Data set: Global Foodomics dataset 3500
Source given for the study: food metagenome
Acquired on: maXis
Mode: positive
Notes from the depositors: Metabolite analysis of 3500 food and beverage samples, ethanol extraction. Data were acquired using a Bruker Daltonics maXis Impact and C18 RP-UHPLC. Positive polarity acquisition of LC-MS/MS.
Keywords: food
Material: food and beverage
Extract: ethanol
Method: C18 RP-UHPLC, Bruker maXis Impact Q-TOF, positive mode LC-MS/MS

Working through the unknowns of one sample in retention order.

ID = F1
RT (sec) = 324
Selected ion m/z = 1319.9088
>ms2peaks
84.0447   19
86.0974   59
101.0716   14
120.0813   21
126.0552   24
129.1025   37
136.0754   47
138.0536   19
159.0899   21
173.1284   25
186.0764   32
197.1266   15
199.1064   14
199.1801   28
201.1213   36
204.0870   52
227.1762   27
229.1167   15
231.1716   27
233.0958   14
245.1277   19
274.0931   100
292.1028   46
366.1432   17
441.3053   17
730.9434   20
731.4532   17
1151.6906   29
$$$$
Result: By mass alone: 129.1025 C6H13N2O+, 126.0552 C6H8NO2+, 120.0813 C8H10N+, 101.0716 C4H9N2O+, 84.0447 C4H6NO+.

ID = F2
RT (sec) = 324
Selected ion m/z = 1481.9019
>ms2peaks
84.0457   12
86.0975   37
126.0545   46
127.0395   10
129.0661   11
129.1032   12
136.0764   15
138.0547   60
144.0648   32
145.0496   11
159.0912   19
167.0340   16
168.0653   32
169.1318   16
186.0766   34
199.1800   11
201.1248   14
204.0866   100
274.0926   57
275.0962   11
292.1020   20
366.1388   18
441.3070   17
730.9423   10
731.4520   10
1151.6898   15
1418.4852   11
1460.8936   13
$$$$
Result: By mass alone: 136.0764 C8H10NO+, 129.0661 C5H9N2O2+, 127.0395 C6H7O3+.

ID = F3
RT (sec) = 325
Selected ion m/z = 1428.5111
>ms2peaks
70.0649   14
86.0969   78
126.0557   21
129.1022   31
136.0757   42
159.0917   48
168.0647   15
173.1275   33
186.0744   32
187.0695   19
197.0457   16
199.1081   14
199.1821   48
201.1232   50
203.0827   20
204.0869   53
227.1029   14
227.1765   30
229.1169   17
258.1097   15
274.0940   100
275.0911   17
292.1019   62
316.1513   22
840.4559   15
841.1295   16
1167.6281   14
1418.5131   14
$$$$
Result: By mass alone: 159.0917 C10H11N2+, 136.0757 C8H10NO+, 129.1022 C6H13N2O+, 126.0557 C6H8NO2+, 86.0969 C5H12N+, 70.0649 C4H8N+.

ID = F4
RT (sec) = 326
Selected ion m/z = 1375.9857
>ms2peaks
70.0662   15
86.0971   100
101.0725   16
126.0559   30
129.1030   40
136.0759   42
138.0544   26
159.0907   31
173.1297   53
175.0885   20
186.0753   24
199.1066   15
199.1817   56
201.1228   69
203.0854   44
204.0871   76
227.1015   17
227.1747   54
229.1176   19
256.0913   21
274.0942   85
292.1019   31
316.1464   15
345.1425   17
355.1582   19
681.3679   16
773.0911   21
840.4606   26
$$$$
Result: By mass alone: 136.0759 C8H10NO+, 129.1030 C6H13N2O+, 86.0971 C5H12N+.

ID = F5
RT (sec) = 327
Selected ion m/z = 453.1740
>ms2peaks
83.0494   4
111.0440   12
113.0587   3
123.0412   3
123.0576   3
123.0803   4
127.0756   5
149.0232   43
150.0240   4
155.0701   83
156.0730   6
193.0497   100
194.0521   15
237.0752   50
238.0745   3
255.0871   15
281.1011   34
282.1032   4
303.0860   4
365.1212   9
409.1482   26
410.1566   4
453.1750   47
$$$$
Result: Tentatively O=C1CCCCC(=O)OCCOCCOC(=O)c2cccc(c2)C(=O)OCCOCCO1 or a related isomer (C22H28O10, [M+H]+). Class: Carboxylic acids and derivatives. Estimated probability 0.51.
Candidates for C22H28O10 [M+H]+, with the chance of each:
  O=C1CCCCC(=O)OCCOCCOC(=O)c2ccccc2C(=O)OCCOCCO1 (0.30)
  O=C1CCCCC(=O)OCCOCCOC(=O)c2cccc(c2)C(=O)OCCOCCO1 (0.23)
  O=C1CCCCC(=O)OCCOCCOC(=O)c2ccc(cc2)C(=O)OCCOCCO1 (in silico) (0.03)
  other (0.44)

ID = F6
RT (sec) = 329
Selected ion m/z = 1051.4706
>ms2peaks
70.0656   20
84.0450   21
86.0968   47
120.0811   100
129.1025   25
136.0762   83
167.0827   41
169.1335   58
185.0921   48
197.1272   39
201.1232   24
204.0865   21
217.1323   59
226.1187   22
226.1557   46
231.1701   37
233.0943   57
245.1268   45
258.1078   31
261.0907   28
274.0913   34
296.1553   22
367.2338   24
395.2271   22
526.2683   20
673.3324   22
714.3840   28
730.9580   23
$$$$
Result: By mass alone: 136.0762 C8H10NO+, 129.1025 C6H13N2O+, 120.0811 C8H10N+, 86.0968 C5H12N+, 84.0450 C4H6NO+, 70.0656 C4H8N+.

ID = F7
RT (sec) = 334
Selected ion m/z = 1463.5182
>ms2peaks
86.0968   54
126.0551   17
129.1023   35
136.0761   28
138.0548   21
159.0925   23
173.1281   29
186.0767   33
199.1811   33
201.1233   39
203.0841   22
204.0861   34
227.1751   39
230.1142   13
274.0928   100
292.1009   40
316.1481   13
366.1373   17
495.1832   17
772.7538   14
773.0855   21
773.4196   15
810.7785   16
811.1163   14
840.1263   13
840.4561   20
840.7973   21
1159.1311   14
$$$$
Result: By mass alone: 159.0925 C10H11N2+, 138.0548 C7H8NO2+, 136.0761 C8H10NO+, 129.1023 C6H13N2O+, 126.0551 C6H8NO2+, 86.0968 C5H12N+.

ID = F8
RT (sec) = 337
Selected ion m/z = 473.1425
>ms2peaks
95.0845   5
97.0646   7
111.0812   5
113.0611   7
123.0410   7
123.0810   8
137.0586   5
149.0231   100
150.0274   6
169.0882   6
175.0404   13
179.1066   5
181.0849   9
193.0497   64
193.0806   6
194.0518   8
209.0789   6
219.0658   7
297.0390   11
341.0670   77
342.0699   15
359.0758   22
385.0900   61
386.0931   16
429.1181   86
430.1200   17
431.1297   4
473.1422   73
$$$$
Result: C24H25O10+; most likely C24H24O10 as [M+H]+. No structure assigned. Estimated probability 0.90.
Candidates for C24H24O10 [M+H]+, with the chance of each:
  O=C1OCCOCCOC(=O)c2ccc(cc2)C(=O)OCCOCCOC(=O)c2ccc1cc2 (0.49)
  O=C1OCCOCCOC(=O)c2cccc(c2)C(=O)OCCOCCOC(=O)c2cccc1c2 (0.10)
  O=C1OCCOCCOC(=O)c2ccccc2C(=O)OCCOCCOC(=O)c2ccccc21 (0.05)
  other (0.36)
